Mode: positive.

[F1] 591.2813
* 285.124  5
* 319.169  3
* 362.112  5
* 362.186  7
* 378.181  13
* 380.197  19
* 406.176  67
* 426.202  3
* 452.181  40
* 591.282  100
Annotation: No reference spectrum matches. Tentative formulas, best first: C32H39N4O7+ (score 0.31, explains 97%). CE 27.5.

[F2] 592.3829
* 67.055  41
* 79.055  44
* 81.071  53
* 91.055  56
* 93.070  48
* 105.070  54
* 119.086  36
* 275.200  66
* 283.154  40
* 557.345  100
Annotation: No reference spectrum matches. Tentative formulas, best first: C31H55NNaO8+ (score 0.10, explains 96%). Losses from the precursor: H2O + NH3 to 557.345. Low-mass fragments fit 119.086 C9H11+, 105.070 C8H9+, 93.070 C7H9+, 91.055 C7H7+, 81.071 C6H9+, 79.055 C6H7+, 67.055 C5H7+. Often a marker: 91.055 (benzyl or tropylium); isomers are possible. CE 27.5.

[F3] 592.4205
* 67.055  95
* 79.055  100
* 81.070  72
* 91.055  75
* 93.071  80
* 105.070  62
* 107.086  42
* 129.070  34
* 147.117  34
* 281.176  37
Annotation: Best ion formula, uncertain: C34H58NO7+. CE 27.5.
Peak formulas, by exact mass: m/z 67.055 C5H7+ | m/z 79.055 C6H7+ | m/z 81.070 C6H9+ | m/z 91.055 C7H7+ | m/z 93.071 C7H9+ | m/z 105.070 C8H9+ | m/z 107.086 C8H11+ | m/z 129.070 C10H9+ | m/z 147.117 C11H15+ | m/z 281.176 C16H25O4+

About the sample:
Species named by the depositors: Stachyurus yunnanensis
Instrument: Q Exactive
Project: Reference metabolome of Stachyurus yunnanensis, several tissues, redundant spectra removed
